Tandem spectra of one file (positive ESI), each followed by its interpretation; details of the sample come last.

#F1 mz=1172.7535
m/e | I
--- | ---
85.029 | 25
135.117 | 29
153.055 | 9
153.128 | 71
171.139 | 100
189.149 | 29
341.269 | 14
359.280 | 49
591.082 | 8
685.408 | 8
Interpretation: Fragments with one fitting formula: 171.139 C10H19O2+, 153.128 C10H17O+, 135.117 C10H15+. Retention 1266 s.

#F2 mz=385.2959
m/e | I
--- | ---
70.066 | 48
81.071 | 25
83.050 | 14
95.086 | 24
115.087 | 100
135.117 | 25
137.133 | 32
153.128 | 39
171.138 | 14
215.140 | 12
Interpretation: Fragments with one fitting formula: 153.128 C10H17O+, 137.133 C10H17+, 115.087 C5H11N2O+. Retention 1267 s.

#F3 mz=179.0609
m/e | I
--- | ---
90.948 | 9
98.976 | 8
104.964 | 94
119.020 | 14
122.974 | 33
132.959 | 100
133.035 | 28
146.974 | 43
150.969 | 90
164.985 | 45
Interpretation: The ion is C12H7N2+. Possibly formed in the source. Much of the strong signal is not assigned to this ion. Retention 1268 s.

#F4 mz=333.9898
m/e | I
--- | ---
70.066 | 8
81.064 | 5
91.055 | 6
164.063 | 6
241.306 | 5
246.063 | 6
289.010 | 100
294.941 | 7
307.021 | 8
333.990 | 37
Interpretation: Fragments with one fitting formula: 91.055 C7H7+. Ranked ion formulas (unconfirmed): C15H13BrNOS+ (score 0.09, explains 50%). Retention 1269 s.

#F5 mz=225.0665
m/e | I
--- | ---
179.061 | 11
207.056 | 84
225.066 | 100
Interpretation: Mass differences fit H2O to 207.056, CH2O2 to 179.061. Likely phenazine-1-carboxylic acid, O=C(O)c1cccc2nc3ccccc3nc12 or a close isomer (C13H8N2O2, [M+H]+). Class: Diazanaphthalenes. Confidence 0.88. Retention 1271 s.
Candidates for C13H8N2O2 [M+H]+, with the chance of each: phenazine-1-carboxylic acid, O=C(O)c1cccc2nc3ccccc3nc12 (22%) | something else (78%)

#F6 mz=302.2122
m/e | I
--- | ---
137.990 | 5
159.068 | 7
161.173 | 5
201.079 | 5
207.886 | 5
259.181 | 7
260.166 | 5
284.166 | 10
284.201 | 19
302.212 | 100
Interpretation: Mass differences fit H2O to 284.201, C3H6 to 260.166. Ion formula probably C19H28NO2+. Retention 1274 s.

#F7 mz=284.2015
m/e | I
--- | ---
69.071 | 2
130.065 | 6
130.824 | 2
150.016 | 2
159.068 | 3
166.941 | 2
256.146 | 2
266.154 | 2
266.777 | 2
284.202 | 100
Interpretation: Ion formula probably C19H26NO+. Retention 1274 s.

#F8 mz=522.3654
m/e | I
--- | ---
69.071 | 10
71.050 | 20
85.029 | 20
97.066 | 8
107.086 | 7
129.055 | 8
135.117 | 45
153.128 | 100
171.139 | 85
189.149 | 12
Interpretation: Assigned ions: 189.149 C10H21O3+, 171.139 C10H19O2+, 153.128 C10H17O+, 135.117 C10H15+, 85.029 C4H5O2+, 71.050 C4H7O+. Ion C26H52NO9+, likely [M+NH4]+ of C26H48O9; structure open. Class: Fatty Acyls. Confidence 0.99. Retention 1275 s.
Candidates for C26H48O9 [M+NH4]+, with the chance of each: Rha-C10-C10, CCCCCCCC(CC(=O)O)OC(=O)CC(CCCCCCC)OC1OC(C)C(O)C(O)C1O (30%) | something else (70%)

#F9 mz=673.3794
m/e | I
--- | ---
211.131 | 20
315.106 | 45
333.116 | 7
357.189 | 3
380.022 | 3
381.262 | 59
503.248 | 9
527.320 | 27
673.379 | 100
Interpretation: Peaks explained: 527.320 C26H48NaO9+, 503.248 C22H40NaO11+, 381.262 C20H38NaO5+, 333.116 C12H22NaO9+, 315.106 C12H20NaO8+, 211.131 C10H20NaO3+. Tentatively Rha-Rha-C10-C10, CCCCCCCC(CC(=O)O)OC(=O)CC(CCCCCCC)OC1OC(C)C(O)C(O)C1OC1OC(C)C(O)C(O)C1O or a related isomer (C32H58O13, [M+Na]+). Class: Fatty Acyls. Confidence 0.65. Retention 1276 s.
Candidates for C32H58O13 [M+Na]+, with the chance of each: Rha-Rha-C10-C10, CCCCCCCC(CC(=O)O)OC(=O)CC(CCCCCCC)OC1OC(C)C(O)C(O)C1OC1OC(C)C(O)C(O)C1O (65%) | CCCCCCCC(CC(=O)O)OC(=O)CC(CCCCCCC)OC1OC(C)C(O)C(OC2OC(C)C(O)C(O)C2O)C1O (6%) | CCCCCCCC(CC(=O)O)OC(=O)CC(CCCCCCC)OC1(OC2OC(C)C(O)C(O)C2O)COC(C)C(O)C1O (5%) | CCCCCC(C)C(CC(=O)O)OC(=O)CC(OC1OC(C)C(O)C(O)C1OC1OC(C)C(O)C(O)C1O)C(C)CCCCC (4%) | something else (20%)

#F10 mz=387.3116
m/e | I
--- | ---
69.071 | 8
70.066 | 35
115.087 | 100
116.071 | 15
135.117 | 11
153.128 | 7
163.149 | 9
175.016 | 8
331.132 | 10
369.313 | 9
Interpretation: Fragments with one fitting formula: 135.117 C10H15+, 116.071 C5H10NO2+, 115.087 C5H11N2O+. Retention 1279 s.

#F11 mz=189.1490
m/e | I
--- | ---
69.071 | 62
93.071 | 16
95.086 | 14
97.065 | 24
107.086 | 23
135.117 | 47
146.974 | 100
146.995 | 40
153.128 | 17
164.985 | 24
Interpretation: Mass differences fit 2 H2O to 153.128, 3 H2O to 135.117. Ion C10H21O3+, likely [M+H]+ of C10H20O3; structure open. Confidence 0.92. Retention 1287 s.
Candidates for C10H20O3 [M+H]+, with the chance of each: 10-Hydroxydecanoic acid, O=C(O)CCCCCCCCCO (6%) | 3-Hydroxydecanoic acid, CCCCCCCC(O)CC(=O)O (5%) | something else (89%)

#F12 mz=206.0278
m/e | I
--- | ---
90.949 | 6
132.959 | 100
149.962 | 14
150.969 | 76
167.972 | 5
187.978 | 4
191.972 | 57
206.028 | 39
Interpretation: Likely inorganic or metal-containing ion. Confidence 0.80. Retention 1290 s.

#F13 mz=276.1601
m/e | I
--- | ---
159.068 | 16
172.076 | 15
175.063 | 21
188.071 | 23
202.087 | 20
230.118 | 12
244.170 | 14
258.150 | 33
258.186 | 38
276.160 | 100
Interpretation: Mass differences fit H2O to 258.150, C2H6O to 230.118. The ion is C16H22NO3+. Confidence 0.96. Retention 1291 s.
Candidates for C16H21NO3 [M+H]+, with the chance of each: 3-Heptyl-3-hydroxy-2,4(1H,3H)-quinoline-dione, CCCCCCCC1(O)C(=O)c2ccccc2N=C1O (21%) | 2-heptyl-1,3-dihydroxyquinolin-4-one, CCCCCCCc1c(O)c(=O)c2ccccc2n1O (4%) | 3-hydroxy-2-(1-hydroxyheptyl)-1H-quinolin-4-one, CCCCCCC(O)c1[nH]c2ccccc2c(=O)c1O (3%) | something else (72%)

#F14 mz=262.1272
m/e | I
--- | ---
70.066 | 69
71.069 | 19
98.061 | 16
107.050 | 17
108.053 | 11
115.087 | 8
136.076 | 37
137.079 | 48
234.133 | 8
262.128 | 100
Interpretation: Mass differences fit CO to 234.133. cyclo(tyrosyl-prolyl), O=C1NC(Cc2ccc(O)cc2)C(=O)N2CCCC12 or a close isomer (C14H16N2O3, [M+H]+). Class: Carboxylic acids and derivatives. What was isolated is the M+1 isotope of that ion. Confidence 0.91. Retention 1293 s.

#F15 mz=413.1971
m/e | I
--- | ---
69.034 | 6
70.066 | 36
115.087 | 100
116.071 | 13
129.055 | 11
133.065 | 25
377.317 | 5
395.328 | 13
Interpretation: Fragments with one fitting formula: 129.055 C6H9O3+, 116.071 C5H10NO2+, 115.087 C5H11N2O+. Retention 1301 s.

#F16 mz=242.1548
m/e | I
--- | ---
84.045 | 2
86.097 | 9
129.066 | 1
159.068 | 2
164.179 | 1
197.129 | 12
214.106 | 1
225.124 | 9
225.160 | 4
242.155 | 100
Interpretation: Ion formula probably C16H20NO+. Retention 1302 s.

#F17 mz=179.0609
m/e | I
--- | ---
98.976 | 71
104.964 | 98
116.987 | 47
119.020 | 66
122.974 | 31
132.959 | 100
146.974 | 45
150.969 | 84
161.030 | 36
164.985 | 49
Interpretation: The ion is C12H7N2+. Possibly formed in the source. Much of the strong signal is not assigned to this ion. Retention 1310 s.

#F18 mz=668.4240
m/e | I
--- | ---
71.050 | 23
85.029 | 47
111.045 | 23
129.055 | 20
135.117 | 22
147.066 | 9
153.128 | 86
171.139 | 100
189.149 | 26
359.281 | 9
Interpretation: Tentatively Rha-Rha-C10-C10, CCCCCCCC(CC(=O)O)OC(=O)CC(CCCCCCC)OC1OC(C)C(O)C(O)C1OC1OC(C)C(O)C(O)C1O or a related isomer (C32H58O13, [M+NH4]+). Confidence 0.52. Retention 1331 s.
Candidates for C32H58O13 [M+NH4]+, with the chance of each: Rha-Rha-C10-C10, CCCCCCCC(CC(=O)O)OC(=O)CC(CCCCCCC)OC1OC(C)C(O)C(O)C1OC1OC(C)C(O)C(O)C1O (26%) | CCCCCCCC(CC(=O)O)OC(=O)CC(CCCCCCC)OC1OC(C)C(O)C(OC2OC(C)C(O)C(O)C2O)C1O (15%) | something else (59%)

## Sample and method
Organism: Pseudomonas putida
Instrument: Q Exactive
Preparation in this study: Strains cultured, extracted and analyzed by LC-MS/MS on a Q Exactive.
Sample: strain: NA-1
Dataset: Tiny Earth JGI strains Batch 1
